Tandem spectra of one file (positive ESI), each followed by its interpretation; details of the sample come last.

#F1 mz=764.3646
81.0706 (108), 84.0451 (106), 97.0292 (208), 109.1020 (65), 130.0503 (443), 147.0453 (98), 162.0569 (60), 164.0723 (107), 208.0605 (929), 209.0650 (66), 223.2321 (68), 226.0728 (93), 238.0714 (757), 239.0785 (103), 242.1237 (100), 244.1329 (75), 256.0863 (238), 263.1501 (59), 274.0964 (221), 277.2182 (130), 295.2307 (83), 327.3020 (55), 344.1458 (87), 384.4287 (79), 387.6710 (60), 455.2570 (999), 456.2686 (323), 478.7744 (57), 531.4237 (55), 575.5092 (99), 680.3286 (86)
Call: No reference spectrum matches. No formula scored well. Low-mass fragments fit 130.0503 C5H8NO3+, 109.1020 C8H13+, 97.0292 C5H5O2+, 84.0451 C4H6NO+, 81.0706 C6H9+. RT 240 s.

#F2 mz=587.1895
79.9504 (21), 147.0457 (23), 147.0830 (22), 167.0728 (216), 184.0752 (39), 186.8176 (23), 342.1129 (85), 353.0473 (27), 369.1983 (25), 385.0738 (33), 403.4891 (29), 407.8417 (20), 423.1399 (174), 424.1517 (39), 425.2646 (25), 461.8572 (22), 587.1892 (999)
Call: Ion formula probably C31H32NaO10+. This ion alone may not settle the call. RT 240 s.

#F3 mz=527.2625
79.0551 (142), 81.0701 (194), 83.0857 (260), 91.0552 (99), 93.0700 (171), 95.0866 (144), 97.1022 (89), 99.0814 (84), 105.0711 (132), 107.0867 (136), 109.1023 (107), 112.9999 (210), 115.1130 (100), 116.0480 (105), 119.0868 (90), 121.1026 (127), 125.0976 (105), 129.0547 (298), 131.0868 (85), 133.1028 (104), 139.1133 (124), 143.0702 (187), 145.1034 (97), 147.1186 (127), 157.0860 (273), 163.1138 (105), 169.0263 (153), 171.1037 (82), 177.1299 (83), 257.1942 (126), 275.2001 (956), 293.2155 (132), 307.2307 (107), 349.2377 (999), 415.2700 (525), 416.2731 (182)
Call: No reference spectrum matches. No formula scored well. Low-mass fragments fit 109.1023 C8H13+, 99.0814 C6H11O+, 97.1022 C7H13+, 95.0866 C7H11+, 93.0700 C7H9+, 91.0552 C7H7+, 83.0857 C6H11+, 81.0701 C6H9+, 79.0551 C6H7+. RT 241 s.

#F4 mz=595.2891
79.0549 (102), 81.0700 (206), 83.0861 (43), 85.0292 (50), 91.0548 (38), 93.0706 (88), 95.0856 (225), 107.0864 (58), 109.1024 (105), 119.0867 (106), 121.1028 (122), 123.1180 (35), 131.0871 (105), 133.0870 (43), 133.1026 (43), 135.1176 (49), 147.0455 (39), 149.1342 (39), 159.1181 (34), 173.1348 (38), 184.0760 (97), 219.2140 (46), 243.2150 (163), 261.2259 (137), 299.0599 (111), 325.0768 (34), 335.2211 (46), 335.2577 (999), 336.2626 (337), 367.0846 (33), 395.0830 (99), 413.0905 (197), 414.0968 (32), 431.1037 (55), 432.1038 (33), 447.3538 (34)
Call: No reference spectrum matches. No formula scored well. Low-mass fragments fit 107.0864 C8H11+, 95.0856 C7H11+, 93.0706 C7H9+, 81.0700 C6H9+, 79.0549 C6H7+. RT 243 s.

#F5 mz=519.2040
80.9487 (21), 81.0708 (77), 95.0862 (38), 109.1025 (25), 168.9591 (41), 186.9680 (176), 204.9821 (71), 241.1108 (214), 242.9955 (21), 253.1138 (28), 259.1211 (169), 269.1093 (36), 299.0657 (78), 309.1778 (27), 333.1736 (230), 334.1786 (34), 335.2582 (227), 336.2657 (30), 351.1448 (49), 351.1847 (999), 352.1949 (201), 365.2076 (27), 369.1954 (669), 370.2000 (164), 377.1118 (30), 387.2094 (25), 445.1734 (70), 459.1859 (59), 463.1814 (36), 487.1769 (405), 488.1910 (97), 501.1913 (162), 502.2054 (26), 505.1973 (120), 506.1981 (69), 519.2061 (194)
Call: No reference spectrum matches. No formula scored well. Mass differences fit H2O to 501.1913, CH4O to 487.1769. Low-mass fragments fit 81.0708 C6H9+. RT 245 s.

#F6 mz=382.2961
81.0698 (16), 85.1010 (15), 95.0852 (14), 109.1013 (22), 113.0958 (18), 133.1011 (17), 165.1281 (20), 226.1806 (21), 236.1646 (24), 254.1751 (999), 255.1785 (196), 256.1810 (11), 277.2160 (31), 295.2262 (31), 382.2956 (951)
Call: Ion formula probably C22H40NO4+. This scan alone may not settle the call. RT 245 s.
Assigned peaks: 382.2956 precursor | 254.1751 C14H24NO3+

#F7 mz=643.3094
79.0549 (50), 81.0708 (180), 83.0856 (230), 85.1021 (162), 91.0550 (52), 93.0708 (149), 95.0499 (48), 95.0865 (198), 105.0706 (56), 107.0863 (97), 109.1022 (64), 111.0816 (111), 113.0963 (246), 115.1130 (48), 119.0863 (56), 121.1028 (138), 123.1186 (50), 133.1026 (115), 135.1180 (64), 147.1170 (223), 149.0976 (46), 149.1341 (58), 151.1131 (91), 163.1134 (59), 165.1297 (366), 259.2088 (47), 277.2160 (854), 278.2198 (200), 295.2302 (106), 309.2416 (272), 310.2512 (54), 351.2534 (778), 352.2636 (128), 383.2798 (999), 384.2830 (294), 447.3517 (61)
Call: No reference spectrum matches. No formula scored well. Low-mass fragments fit 147.1170 C11H15+, 119.0863 C9H11+, 111.0816 C7H11O+, 109.1022 C8H13+, 107.0863 C8H11+, 105.0706 C8H9+, 95.0865 C7H11+, 93.0708 C7H9+, 91.0550 C7H7+, 85.1021 C6H13+, 83.0856 C6H11+, 81.0708 C6H9+, 79.0549 C6H7+. RT 246 s.

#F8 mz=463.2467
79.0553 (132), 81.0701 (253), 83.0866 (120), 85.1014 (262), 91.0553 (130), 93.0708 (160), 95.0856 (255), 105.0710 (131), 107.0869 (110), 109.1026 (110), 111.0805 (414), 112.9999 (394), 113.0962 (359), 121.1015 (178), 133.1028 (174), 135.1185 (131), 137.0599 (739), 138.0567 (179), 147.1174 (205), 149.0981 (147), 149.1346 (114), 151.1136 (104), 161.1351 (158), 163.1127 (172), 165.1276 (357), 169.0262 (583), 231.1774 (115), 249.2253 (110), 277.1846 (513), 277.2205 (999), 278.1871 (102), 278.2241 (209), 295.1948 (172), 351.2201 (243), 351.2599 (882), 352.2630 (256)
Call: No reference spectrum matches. No formula scored well. Low-mass fragments fit 163.1127 C11H15O+, 147.1174 C11H15+, 121.1015 C9H13+, 105.0710 C8H9+, 95.0856 C7H11+, 93.0708 C7H9+, 91.0553 C7H7+, 85.1014 C6H13+, 83.0866 C6H11+, 81.0701 C6H9+, 79.0553 C6H7+. RT 247 s.

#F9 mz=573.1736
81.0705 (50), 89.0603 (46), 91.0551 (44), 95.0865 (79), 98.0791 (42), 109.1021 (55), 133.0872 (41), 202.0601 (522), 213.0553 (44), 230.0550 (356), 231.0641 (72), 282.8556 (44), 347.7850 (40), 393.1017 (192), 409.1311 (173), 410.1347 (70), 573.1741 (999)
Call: Ion formula probably C30H30NaO10+. RT 248 s.
Assigned peaks: 573.1741 precursor | 409.1311 C23H21O7+ | 230.0550 C11H11NaO4+• | 213.0553 C13H9O3+ | 202.0601 C10H11NaO3+• | 109.1021 C8H13+ | 95.0865 C7H11+ | 91.0551 C7H7+ | 89.0603 C4H9O2+ | 81.0705 C6H9+

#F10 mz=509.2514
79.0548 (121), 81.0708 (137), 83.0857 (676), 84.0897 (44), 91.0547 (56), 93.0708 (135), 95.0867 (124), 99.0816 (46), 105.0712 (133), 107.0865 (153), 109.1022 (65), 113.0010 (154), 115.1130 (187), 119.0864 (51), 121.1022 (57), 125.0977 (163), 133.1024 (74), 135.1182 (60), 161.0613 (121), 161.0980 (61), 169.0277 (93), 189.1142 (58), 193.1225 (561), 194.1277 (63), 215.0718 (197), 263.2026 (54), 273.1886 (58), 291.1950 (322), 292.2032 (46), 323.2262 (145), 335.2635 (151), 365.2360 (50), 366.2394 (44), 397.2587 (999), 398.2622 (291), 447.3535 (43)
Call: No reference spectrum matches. No formula scored well. Low-mass fragments fit 121.1022 C9H13+, 119.0864 C9H11+, 109.1022 C8H13+, 107.0865 C8H11+, 93.0708 C7H9+, 91.0547 C7H7+, 83.0857 C6H11+, 81.0708 C6H9+, 79.0548 C6H7+. RT 257 s.

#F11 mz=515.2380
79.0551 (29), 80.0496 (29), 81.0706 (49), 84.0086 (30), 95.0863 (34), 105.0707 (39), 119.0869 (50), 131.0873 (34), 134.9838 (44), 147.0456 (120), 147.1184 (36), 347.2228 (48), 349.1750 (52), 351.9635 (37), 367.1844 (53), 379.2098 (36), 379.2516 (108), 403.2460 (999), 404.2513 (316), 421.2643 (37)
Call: Ion formula probably C23H41NaO9P+. This ion alone may not settle the call. RT 261 s.

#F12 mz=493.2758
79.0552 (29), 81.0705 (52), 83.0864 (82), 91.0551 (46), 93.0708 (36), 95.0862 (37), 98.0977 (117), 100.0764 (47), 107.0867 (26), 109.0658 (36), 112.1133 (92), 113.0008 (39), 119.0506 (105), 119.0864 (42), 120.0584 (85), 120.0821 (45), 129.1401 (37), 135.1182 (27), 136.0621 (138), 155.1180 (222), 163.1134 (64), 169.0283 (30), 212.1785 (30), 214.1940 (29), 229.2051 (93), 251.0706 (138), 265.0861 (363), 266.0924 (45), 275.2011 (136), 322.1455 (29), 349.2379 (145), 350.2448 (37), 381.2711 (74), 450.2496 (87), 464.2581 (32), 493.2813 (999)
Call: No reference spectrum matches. No formula scored well. Low-mass fragments fit 119.0864 C9H11+, 109.0658 C7H9O+, 100.0764 C5H10NO+, 95.0862 C7H11+, 93.0708 C7H9+, 91.0551 C7H7+, 83.0864 C6H11+, 81.0705 C6H9+, 79.0552 C6H7+. RT 263 s.

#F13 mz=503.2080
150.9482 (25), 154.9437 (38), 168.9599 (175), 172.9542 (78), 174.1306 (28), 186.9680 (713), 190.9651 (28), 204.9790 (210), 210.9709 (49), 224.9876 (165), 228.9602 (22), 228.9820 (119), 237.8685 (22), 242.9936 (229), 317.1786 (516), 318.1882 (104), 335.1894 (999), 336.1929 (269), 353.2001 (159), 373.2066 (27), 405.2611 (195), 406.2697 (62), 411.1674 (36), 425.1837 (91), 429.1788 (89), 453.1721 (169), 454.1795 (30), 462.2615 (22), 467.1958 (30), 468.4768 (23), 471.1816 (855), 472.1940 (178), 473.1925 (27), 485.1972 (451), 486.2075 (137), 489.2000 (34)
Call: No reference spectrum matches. No formula scored well. Mass differences fit H2O to 485.1972, CH4O to 471.1816. RT 268 s.

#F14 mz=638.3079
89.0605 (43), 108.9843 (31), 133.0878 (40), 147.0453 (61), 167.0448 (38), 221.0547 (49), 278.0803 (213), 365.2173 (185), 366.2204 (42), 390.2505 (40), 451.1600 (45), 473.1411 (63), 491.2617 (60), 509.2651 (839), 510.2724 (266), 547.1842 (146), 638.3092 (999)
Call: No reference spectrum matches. No formula scored well. Mass differences fit C5H7NO3 to 509.2651. Low-mass fragments fit 89.0605 C4H9O2+. RT 269 s.

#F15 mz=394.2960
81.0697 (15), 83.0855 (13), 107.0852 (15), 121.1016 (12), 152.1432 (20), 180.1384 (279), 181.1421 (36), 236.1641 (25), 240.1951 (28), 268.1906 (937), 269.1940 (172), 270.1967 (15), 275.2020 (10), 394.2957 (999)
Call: Ion formula probably C23H40NO4+. This scan alone may not settle the call. RT 273 s.
Assigned peaks: 394.2957 precursor | 268.1906 C15H26NO3+ | 180.1384 C11H18NO+

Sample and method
Source: Zea mays
Acquired on: Q-Exactive
Preparation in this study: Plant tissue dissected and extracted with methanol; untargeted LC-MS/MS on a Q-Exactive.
Sample: extract: methanol; treatment: untreated control; material: corn plant tissue
Study: Corn-Bacillus Interaction V
